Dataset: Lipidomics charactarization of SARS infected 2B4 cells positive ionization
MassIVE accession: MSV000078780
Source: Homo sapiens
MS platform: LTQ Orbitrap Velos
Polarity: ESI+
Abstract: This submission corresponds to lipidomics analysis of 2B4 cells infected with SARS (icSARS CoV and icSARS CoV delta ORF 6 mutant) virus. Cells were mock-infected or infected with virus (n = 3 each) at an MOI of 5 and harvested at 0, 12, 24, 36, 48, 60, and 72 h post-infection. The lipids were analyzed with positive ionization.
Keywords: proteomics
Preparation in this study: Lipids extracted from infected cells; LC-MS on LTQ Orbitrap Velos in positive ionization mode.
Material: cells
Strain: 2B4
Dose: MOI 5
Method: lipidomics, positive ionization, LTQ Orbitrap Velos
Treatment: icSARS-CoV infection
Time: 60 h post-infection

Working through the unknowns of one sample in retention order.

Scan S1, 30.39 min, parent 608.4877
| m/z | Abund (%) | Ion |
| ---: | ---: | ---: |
| 608.4878 | 100 | precursor |
| 298.3101 | 75 | C19H40NO+ |
| 496.2683 | 15 |  |
| 95.0854 | 7 | C7H11+ |
| 552.3312 | 7 |  |
| 590.4771 | 5 | C36H64NO5+ (loss of H2O) |
| 184.0728 | 4 |  |
| 109.1012 | 4 | C8H13+ |
| 97.1011 | 4 | C7H13+ |
| 495.2655 | 4 |  |
| 337.2001 | 3 | C19H29O5+ |
Call: Ion formula probably C36H66NO6+. This scan alone may not settle the call. (p = 0.72)

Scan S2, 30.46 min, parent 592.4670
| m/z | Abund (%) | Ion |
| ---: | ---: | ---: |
| 104.1069 | 100 | C5H14NO+ |
| 592.4707 | 29 | precursor |
| 184.0731 | 19 | C5H15NO4P+ |
| 298.3103 | 5 | C19H40NO+ |
Call: Ion C32H67NO6P+, likely [M+H]+ of C32H66NO6P; structure open. Likely class: Glycerophospholipids. (p = 0.98)

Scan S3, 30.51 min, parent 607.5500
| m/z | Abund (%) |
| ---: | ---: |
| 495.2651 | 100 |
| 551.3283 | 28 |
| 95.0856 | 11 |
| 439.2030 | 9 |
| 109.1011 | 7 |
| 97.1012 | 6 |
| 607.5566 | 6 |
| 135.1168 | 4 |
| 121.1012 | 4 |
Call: Low-mass fragments fit 109.1011 C8H13+, 97.1012 C7H13+, 95.0856 C7H11+.

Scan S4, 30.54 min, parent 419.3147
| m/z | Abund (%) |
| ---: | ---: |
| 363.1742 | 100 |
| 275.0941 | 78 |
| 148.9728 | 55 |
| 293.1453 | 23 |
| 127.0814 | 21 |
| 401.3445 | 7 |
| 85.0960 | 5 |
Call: Ion formula probably C26H43O4+. Much of the strong signal is not assigned to this ion.

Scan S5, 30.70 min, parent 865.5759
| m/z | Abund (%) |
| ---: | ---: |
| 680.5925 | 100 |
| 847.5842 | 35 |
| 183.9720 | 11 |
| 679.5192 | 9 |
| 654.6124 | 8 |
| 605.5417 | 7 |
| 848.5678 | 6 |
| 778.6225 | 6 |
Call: Likely the lipid PI 36:1 (C45H85O13P, [M+H]+). Another ion of the same compound would help confirm this. (p = 0.82)

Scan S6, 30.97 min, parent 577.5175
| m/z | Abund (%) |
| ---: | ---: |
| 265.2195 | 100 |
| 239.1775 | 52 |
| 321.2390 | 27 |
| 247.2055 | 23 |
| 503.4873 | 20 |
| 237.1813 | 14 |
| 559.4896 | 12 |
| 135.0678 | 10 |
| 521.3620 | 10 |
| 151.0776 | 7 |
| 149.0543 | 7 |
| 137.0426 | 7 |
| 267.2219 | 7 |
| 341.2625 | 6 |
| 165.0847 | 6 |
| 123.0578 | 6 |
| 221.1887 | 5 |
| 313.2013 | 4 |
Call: The ion is C37H69O4+. This scan alone may not settle the call.

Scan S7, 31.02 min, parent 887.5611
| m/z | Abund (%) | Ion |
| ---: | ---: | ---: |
| 627.5628 | 100 |  |
| 282.9683 | 54 | C3H8O13P+ |
| 605.5775 | 28 |  |
| 869.5654 | 10 |  |
Call: Ion C47H84O13P+, likely [M+H]+ of C47H83O13P; structure open. This scan alone may not settle the call. (p = 0.74)

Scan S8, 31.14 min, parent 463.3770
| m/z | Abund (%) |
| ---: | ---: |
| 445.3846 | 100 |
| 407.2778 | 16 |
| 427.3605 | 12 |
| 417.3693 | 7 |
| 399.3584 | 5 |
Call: The ion is C29H51O4+. This scan alone may not settle the call. Much of the strong signal is not assigned to this ion.

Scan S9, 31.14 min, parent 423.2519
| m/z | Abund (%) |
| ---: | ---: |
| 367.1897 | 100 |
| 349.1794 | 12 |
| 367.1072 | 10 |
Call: Losses from the precursor: C4H8 to 367.1897. Candidate ion formulas, none certain: C27H35O4+, score 0.82. If C27H35O4+: fragment formulas: 367.1897 C23H27O4+, 349.1794 C23H25O3+.

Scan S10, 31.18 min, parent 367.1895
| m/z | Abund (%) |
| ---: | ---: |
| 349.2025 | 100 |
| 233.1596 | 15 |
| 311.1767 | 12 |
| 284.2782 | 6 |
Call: The ion is C23H27O4+. This scan alone may not settle the call. Much of the strong signal is not assigned to this ion.

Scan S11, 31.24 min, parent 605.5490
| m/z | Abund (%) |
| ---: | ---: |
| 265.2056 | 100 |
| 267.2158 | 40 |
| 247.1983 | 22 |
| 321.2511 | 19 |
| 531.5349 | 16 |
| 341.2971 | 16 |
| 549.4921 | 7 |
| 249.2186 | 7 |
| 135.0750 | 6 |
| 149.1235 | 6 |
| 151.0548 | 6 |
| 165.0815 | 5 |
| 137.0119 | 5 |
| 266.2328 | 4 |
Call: The ion is C39H73O4+. This scan alone may not settle the call. Much of the strong signal is not assigned to this ion.

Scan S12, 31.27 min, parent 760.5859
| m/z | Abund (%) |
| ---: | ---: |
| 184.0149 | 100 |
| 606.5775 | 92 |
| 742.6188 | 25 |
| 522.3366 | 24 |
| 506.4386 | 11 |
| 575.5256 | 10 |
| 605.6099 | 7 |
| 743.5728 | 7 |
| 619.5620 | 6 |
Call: The ion is C42H83NO8P+. This scan alone may not settle the call.

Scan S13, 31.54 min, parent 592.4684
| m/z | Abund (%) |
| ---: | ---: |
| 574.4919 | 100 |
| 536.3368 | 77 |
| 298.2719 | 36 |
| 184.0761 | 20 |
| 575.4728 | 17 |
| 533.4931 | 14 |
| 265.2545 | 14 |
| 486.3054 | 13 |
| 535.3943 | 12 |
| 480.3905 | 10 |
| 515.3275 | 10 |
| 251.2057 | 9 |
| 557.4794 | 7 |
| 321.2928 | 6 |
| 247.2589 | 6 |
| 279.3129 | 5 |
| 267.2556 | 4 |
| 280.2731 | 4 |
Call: The ion is C32H67NO6P+. This scan alone may not settle the call.

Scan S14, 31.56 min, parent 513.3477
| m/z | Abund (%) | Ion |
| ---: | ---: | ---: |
| 457.2859 | 100 | C28H42O3P+ (loss of C4H8) |
| 401.2235 | 64 | C24H34O3P+ |
| 345.1612 | 15 | C20H26O3P+ |
| 513.3483 | 10 | precursor |
| 270.2788 | 8 |  |
Call: Ion formula probably C32H50O3P+. (p = 0.72).
Chance of each structure for C32H49O3P [M+H]+: 0.12 CC(C)COp1oc2c(C(C)(C)C)cc(C(C)(C)C)cc2c2cc(C(C)(C)C)cc(C(C)(C)C)c2o1 | 0.08 CCCCOp1oc2c(C(C)(C)C)cc(C(C)(C)C)cc2c2cc(C(C)(C)C)cc(C(C)(C)C)c2o1 (in silico) | 0.04 CC(C)COp1oc2c(CC(C)C)cc(CC(C)C)cc2c2cc(CC(C)C)cc(CC(C)C)c2o1 | 0.76 not listed

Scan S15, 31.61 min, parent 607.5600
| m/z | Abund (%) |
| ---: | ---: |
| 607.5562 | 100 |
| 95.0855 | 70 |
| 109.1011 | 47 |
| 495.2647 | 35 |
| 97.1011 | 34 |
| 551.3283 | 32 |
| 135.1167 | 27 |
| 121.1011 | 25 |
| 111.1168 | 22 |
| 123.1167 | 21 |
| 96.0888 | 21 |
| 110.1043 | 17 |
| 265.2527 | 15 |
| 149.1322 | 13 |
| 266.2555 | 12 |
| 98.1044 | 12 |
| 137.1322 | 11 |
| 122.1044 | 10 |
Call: Low-mass fragments fit 149.1322 C11H17+, 137.1322 C10H17+, 135.1167 C10H15+, 123.1167 C9H15+, 121.1011 C9H13+, 111.1168 C8H15+, 109.1011 C8H13+, 97.1011 C7H13+, 95.0855 C7H11+.

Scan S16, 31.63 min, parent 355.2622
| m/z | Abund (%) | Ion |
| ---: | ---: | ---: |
| 299.2001 | 100 | C20H27O2+ (loss of C4H8) |
| 285.0090 | 93 |  |
| 187.1115 | 48 | C13H15O+ |
| 187.0748 | 38 | C12H11O2+ |
| 147.1159 | 29 | C11H15+ |
| 243.1372 | 24 | C16H19O2+ |
| 229.1245 | 20 |  |
| 271.2068 | 19 |  |
| 175.1107 | 13 | C12H15O+ |
| 227.1046 | 13 |  |
| 230.7956 | 12 |  |
| 213.1213 | 11 |  |
| 342.0050 | 11 |  |
| 346.8481 | 11 |  |
| 346.8208 | 10 |  |
| 165.2076 | 10 |  |
Call: Ion formula probably C24H35O2+. This scan alone may not settle the call. (p = 0.75)

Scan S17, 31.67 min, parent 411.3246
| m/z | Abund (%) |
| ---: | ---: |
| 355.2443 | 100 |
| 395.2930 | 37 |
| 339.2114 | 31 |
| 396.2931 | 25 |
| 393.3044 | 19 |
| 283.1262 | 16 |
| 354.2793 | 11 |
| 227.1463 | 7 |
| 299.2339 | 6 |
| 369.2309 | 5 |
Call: Ion formula probably C28H43O2+. This scan alone may not settle the call. Much of the strong signal is not assigned to this ion.

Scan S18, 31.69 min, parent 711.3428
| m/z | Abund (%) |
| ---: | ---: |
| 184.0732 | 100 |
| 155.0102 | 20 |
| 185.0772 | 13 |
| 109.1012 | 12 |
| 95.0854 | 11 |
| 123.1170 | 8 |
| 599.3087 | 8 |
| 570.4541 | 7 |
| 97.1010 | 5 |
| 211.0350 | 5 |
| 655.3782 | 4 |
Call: Low-mass fragments fit 123.1170 C9H15+, 109.1012 C8H13+, 97.1010 C7H13+, 95.0854 C7H11+.

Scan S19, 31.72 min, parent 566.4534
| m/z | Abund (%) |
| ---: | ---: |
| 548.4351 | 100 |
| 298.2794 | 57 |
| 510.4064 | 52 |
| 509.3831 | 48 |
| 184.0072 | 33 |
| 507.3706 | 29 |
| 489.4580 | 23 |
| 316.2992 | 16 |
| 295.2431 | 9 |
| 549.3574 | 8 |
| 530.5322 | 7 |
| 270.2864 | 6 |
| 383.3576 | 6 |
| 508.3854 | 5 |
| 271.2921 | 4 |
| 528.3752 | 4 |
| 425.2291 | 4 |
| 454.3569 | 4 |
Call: The ion is C30H65NO6P+. This scan alone may not settle the call.

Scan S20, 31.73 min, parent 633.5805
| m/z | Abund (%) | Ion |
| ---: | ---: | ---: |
| 633.5806 | 100 | precursor |
| 95.0855 | 68 | C7H11+ |
| 109.1012 | 51 | C8H13+ |
| 97.1012 | 41 | C7H13+ |
| 123.1167 | 31 | C9H15+ |
| 293.2836 | 23 | C20H37O+ |
| 111.1168 | 21 | C8H15+ |
| 135.1168 | 18 | C10H15+ |
| 121.1012 | 18 | C9H13+ |
| 137.1324 | 14 | C10H17+ |
| 149.1324 | 9 | C11H17+ |
| 275.2733 | 8 | C20H35+ |
| 267.2685 | 8 | C18H35O+ |
| 151.1480 | 6 | C11H19+ |
| 107.0855 | 6 | C8H11+ |
| 163.1480 | 6 | C12H19+ |
| 93.0699 | 5 | C7H9+ |
| 96.0888 | 4 |  |
Call: Ion formula probably C41H77O4+. (p = 0.81)

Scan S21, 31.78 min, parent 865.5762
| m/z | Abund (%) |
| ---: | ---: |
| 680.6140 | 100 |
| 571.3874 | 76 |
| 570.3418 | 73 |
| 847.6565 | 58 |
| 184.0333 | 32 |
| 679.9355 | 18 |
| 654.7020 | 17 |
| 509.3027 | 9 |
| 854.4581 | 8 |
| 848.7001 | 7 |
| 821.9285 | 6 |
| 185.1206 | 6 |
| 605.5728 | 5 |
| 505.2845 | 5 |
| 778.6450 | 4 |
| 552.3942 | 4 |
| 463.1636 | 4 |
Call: Ion formula probably C45H86O13P+. Another ion of the same compound would help confirm this.

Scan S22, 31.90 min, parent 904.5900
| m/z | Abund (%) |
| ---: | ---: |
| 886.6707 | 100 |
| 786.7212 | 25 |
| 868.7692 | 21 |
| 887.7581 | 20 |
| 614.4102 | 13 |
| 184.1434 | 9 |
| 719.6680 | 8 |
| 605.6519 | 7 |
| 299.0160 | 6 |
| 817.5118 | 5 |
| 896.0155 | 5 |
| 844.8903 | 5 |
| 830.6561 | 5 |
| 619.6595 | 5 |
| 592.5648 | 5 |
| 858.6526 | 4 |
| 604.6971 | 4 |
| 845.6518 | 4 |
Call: Ion formula probably C47H87NO13P+. This scan alone may not settle the call. Much of the strong signal is not assigned to this ion.

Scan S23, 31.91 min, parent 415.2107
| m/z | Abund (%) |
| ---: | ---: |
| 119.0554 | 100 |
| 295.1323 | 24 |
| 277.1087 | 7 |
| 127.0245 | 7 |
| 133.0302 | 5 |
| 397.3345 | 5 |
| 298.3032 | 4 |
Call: Ion formula probably C24H31O6+. This scan alone may not settle the call.

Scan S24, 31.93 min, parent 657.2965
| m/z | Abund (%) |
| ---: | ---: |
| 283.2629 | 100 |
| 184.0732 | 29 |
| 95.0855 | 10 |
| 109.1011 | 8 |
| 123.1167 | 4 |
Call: Candidate ion formulas, none certain: C28H49O17+, score 0.60. If right, neutral C28H48O17, [M+H]+. If C28H49O17+: main product ions: 283.2629 C18H35O2+, 123.1167 C9H15+, 109.1011 C8H13+, 95.0855 C7H11+.

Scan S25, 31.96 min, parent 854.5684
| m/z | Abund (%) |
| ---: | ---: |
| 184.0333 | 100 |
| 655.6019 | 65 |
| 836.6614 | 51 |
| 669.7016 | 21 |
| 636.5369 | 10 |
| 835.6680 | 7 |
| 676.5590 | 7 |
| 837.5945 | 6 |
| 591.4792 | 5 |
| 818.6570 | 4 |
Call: Ion formula probably C50H81NO8P+.
